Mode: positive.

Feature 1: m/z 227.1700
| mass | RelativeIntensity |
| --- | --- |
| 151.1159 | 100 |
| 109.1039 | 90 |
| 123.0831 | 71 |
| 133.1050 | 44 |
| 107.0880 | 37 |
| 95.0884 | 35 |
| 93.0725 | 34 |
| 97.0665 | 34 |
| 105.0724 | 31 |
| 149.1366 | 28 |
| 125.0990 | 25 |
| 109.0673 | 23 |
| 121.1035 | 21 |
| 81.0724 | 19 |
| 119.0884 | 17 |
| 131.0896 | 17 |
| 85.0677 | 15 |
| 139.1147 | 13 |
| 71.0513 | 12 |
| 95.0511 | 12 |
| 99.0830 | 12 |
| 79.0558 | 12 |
No confident match or formula. RT 204 s.

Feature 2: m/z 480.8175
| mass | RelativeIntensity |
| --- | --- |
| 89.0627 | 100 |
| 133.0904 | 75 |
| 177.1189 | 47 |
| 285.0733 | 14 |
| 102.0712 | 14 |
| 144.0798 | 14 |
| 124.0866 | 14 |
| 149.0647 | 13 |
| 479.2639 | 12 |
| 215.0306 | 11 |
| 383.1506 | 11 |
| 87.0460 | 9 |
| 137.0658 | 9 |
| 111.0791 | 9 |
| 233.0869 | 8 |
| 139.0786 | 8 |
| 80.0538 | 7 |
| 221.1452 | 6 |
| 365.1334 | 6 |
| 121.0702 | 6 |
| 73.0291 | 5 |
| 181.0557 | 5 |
By mass alone: 87.0460 C4H7O2+, 73.0291 C3H5O2+. RT 233 s.

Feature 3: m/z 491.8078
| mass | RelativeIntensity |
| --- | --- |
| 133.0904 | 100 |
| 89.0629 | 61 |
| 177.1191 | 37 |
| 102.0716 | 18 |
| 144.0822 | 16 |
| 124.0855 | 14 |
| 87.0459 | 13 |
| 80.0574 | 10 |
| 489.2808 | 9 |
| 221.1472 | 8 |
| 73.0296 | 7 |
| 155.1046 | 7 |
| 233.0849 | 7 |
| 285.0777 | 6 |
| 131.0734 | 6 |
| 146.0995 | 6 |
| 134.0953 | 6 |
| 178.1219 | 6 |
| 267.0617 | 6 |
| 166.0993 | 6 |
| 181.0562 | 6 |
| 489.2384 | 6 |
By mass alone: 87.0459 C4H7O2+, 73.0296 C3H5O2+. RT 233 s.

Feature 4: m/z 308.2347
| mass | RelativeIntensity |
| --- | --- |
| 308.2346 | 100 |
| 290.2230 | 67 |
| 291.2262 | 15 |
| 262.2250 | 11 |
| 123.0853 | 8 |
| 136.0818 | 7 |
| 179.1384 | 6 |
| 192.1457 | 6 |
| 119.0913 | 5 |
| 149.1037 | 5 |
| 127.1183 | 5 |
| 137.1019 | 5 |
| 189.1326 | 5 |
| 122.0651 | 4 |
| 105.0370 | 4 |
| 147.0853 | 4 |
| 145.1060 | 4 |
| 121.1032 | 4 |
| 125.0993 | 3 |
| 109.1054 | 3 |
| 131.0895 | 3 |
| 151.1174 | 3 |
Tentative formulas, best first: C17H30N3O2+ (19% of fragment height). Neutral losses: H2O to 290.2230. By mass alone: 121.1032 C9H13+. RT 256 s.

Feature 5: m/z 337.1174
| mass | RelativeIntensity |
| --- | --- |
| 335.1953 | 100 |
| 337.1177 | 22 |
Best ion formula, uncertain: C16H23ClNaO4+. This ion alone may not settle the call. Much of the strong signal is not assigned to this ion. RT 260 s.

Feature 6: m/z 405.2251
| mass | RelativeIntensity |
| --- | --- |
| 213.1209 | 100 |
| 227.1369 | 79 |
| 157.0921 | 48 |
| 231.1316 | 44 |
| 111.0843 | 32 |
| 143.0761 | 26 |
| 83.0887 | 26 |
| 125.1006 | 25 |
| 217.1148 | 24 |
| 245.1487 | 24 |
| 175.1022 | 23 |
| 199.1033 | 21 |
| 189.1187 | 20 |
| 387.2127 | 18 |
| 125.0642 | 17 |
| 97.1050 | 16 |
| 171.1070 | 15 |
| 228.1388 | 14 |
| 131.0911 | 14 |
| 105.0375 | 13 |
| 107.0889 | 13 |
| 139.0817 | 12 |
Neutral losses: H2O to 387.2127. RT 262 s.

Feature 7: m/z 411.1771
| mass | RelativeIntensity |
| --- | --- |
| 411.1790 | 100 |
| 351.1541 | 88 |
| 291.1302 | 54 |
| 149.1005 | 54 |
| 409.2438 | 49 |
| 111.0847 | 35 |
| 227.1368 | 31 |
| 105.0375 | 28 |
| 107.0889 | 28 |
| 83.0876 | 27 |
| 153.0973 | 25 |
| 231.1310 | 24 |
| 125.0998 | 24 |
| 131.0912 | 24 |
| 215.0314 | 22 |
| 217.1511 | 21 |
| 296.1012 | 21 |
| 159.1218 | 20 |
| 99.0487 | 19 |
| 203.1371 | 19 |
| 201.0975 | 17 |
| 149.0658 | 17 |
Neutral losses: C2H4O2 to 351.1541. By mass alone: 83.0876 C6H11+. RT 265 s.

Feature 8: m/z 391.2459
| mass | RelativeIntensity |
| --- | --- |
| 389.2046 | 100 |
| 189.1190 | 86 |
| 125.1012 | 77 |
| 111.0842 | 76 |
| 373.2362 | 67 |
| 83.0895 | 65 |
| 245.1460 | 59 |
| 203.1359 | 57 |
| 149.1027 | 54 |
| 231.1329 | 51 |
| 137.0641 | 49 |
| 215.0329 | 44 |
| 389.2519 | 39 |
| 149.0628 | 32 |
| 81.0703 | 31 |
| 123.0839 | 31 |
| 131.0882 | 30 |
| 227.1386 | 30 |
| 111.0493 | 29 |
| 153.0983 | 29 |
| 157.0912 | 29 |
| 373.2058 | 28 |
Best ion formula, uncertain: C21H36NaO5+. This ion alone may not settle the call. Much of the strong signal is not assigned to this ion. RT 267 s.

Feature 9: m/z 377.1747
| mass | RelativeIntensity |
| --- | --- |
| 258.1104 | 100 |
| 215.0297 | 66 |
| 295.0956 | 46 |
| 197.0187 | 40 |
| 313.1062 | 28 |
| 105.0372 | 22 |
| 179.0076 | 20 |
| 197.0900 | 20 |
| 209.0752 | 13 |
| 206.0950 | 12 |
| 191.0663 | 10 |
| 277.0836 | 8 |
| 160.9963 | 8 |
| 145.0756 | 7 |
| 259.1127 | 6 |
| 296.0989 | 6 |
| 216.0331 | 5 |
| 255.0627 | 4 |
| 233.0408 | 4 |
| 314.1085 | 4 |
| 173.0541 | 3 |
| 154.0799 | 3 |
Tentative formulas, best first: C16H29N2O6S+ (91% of fragment height). RT 276 s.

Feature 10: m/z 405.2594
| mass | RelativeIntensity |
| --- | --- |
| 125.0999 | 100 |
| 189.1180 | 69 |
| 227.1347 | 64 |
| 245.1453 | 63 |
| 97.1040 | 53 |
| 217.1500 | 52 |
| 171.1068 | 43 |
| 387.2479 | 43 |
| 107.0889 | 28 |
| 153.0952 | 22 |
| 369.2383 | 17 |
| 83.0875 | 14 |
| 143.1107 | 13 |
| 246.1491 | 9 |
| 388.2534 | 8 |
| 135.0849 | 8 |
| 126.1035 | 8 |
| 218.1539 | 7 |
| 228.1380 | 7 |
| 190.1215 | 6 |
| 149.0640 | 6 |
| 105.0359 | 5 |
Neutral losses: H2O to 387.2479, 2 H2O to 369.2383. By mass alone: 83.0875 C6H11+. RT 282 s.

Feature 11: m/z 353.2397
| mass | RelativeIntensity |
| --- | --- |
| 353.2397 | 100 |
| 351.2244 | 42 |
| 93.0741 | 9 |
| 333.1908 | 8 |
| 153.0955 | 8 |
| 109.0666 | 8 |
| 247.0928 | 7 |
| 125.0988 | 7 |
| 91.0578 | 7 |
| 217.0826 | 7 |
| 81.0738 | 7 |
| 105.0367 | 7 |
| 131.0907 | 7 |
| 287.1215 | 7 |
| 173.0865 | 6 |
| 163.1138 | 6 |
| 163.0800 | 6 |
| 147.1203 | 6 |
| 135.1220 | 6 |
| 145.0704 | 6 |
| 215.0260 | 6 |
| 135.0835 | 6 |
By mass alone: 109.0666 C7H9O+. RT 283 s.

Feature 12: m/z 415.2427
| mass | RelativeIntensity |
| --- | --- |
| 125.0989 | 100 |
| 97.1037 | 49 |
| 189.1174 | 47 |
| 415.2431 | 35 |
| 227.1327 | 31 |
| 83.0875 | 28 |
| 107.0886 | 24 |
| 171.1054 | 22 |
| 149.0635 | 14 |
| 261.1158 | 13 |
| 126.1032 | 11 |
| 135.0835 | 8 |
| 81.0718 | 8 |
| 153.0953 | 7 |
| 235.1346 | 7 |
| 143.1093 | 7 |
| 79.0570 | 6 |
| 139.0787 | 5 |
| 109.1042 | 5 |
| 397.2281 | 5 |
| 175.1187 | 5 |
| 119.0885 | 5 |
By mass alone: 83.0875 C6H11+, 81.0718 C6H9+. RT 289 s.

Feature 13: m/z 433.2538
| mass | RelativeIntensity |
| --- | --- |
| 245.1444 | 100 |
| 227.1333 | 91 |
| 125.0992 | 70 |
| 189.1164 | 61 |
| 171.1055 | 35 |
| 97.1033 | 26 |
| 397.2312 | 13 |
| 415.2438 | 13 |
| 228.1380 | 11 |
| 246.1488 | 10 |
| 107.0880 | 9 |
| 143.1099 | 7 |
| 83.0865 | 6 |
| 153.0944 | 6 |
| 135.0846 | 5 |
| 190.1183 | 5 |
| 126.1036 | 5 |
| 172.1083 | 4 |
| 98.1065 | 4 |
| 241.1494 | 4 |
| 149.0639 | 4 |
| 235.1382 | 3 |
Neutral losses: H2O to 415.2438, 2 H2O to 397.2312. By mass alone: 83.0865 C6H11+. RT 290 s.

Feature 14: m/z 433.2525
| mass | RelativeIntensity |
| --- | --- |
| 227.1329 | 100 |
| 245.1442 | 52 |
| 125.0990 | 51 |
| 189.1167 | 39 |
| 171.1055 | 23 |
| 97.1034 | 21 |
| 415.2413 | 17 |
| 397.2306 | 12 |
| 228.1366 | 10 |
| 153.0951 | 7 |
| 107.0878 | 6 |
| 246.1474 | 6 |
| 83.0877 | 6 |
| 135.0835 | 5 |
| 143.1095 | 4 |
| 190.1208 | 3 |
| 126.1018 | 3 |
Neutral losses: H2O to 415.2413, 2 H2O to 397.2306. RT 292 s.

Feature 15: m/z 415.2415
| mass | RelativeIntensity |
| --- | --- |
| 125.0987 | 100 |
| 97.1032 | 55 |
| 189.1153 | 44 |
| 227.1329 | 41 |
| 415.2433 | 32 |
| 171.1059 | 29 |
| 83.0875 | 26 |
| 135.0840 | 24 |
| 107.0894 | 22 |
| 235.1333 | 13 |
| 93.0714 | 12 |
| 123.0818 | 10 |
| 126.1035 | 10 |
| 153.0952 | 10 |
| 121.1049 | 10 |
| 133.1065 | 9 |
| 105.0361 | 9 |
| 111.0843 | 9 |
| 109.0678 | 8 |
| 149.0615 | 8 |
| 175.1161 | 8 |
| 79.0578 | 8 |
By mass alone: 97.1032 C7H13+, 93.0714 C7H9+, 83.0875 C6H11+. RT 294 s.

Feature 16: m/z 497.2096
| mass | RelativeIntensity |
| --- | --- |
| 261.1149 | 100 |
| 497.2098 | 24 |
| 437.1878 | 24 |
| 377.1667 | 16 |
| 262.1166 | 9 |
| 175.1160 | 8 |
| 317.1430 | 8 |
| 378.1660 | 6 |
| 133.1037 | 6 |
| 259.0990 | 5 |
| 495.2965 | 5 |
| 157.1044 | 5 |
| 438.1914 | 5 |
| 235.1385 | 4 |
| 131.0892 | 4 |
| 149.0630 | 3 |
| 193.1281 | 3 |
Tentative formulas, best first: C27H33N2O5S+ (93% of fragment height). Neutral losses: C2H4O2 to 437.1878. RT 296 s.

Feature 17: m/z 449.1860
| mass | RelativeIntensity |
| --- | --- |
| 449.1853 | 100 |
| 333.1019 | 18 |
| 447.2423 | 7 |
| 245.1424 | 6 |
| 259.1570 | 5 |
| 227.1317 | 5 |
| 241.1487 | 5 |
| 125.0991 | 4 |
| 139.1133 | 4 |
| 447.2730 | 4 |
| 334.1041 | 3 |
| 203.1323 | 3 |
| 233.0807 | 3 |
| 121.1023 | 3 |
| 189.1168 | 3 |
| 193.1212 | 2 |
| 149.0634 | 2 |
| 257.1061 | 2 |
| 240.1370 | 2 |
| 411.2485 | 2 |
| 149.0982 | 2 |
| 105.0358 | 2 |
By mass alone: 121.1023 C9H13+. RT 302 s.

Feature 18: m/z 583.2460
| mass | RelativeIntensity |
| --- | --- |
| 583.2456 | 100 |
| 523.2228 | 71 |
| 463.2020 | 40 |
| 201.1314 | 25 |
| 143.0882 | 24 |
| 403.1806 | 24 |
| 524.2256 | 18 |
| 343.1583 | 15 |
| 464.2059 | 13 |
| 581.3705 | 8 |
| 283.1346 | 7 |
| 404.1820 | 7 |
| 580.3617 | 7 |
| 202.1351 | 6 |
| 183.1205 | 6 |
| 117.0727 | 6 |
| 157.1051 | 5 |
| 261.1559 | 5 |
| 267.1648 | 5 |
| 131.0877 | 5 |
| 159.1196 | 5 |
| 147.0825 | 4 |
Best ion formula, uncertain: C28H39O13+. This scan alone may not settle the call. RT 302 s.
Assigned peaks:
- 131.0877: C10H11+
- 147.0825: C10H11O+
- 283.1346: C18H19O3+
- 463.2020: C24H31O9+
- 523.2228: C26H35O11+ (loss of C2H4O2)
- 583.2456: precursor

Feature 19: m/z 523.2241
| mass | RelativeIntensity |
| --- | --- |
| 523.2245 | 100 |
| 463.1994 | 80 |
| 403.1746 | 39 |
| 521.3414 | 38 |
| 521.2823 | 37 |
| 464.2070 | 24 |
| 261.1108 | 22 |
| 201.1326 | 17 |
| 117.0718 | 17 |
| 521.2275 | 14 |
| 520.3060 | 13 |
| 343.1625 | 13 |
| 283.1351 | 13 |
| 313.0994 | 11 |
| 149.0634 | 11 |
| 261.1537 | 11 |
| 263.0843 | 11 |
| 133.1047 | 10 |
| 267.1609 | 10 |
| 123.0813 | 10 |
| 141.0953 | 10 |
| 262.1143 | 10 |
Neutral losses: C2H4O2 to 463.1994, C6H12O6 to 343.1625. RT 303 s.

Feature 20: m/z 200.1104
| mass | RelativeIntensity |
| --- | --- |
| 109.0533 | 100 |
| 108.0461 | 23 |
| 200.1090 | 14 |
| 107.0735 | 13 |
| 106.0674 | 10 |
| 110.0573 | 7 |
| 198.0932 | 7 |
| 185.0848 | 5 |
Tentative formulas, best first: C10H18NOS+ (83% of fragment height). RT 307 s.

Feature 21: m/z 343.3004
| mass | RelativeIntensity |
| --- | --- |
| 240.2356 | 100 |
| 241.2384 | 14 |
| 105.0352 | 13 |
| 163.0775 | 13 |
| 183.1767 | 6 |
The ion is C19H39N2O3+. Much of the strong signal is not assigned to this ion. RT 310 s.

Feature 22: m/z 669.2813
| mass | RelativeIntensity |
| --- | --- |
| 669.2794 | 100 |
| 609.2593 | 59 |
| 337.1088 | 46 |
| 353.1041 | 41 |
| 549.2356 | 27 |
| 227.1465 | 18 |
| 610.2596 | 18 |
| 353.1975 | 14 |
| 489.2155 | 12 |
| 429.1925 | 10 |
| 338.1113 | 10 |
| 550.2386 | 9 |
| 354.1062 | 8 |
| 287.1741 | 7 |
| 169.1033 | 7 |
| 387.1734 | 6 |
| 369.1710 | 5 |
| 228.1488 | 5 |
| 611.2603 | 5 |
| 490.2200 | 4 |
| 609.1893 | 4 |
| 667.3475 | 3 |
Best ion formula, uncertain: C30H46NaO15+. RT 316 s.
Assigned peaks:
- 169.1033: C13H13+
- 369.1710: C20H26NaO5+
- 669.2794: precursor

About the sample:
Species: Homo sapiens
Instrument: maXis
Preparation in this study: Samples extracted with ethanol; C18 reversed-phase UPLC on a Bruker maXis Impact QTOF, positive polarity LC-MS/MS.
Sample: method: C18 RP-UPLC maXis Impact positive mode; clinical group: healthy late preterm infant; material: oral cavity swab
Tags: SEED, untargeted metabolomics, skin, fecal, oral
